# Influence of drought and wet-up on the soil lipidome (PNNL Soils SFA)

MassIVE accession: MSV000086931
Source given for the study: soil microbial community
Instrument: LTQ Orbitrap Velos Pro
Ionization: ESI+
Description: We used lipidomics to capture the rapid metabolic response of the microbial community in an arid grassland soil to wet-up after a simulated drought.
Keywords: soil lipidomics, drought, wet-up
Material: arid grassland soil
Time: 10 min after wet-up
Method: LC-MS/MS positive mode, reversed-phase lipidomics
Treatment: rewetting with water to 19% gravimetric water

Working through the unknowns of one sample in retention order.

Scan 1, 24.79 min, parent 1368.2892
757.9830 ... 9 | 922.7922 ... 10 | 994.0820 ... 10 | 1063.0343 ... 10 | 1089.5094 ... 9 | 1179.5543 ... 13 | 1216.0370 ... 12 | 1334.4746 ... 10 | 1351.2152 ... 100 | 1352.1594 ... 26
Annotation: Ion formula probably C84H171N2O10+. This ion alone may not settle the call. Some main peaks are unassigned, so the spectrum may be mixed.

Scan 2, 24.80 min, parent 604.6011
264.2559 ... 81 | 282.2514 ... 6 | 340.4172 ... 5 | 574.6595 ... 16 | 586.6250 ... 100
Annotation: Ion formula C40H78NO2+; adduct and structure open. A better scan would help confirm this. Some main peaks are unassigned, so the spectrum may be mixed.

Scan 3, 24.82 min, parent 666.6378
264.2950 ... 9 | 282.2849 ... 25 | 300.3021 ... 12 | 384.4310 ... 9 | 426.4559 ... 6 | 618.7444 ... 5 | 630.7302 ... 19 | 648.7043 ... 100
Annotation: Ion formula probably C42H84NO4+. Some main peaks are unassigned, so the spectrum may be mixed.

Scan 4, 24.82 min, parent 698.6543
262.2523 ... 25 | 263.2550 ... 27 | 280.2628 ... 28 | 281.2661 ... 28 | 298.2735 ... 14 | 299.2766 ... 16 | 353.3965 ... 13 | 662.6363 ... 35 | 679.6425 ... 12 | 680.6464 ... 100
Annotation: Ion formula probably C43H86NO5+. What was isolated is the M+2 isotope of that ion.

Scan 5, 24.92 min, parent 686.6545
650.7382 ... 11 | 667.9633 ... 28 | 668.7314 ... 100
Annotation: Ion formula probably C42H86NO5+. What was isolated is the M+2 isotope of that ion.

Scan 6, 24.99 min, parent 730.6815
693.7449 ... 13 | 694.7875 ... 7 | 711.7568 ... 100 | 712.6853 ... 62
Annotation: Ion formula probably C44H90NO6+. What was isolated is the M+2 isotope of that ion.

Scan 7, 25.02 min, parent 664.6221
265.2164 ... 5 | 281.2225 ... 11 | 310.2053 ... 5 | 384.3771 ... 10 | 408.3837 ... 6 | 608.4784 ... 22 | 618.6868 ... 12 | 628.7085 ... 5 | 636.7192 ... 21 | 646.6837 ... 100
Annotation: Ion formula C42H82NO4+; adduct and structure open. A better scan would help confirm this. Some main peaks are unassigned, so the spectrum may be mixed.

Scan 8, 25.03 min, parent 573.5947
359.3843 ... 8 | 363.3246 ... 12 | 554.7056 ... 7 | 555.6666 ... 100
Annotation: Ion formula probably C40H77O+. A better scan would help confirm this. Some main peaks are unassigned, so the spectrum may be mixed.
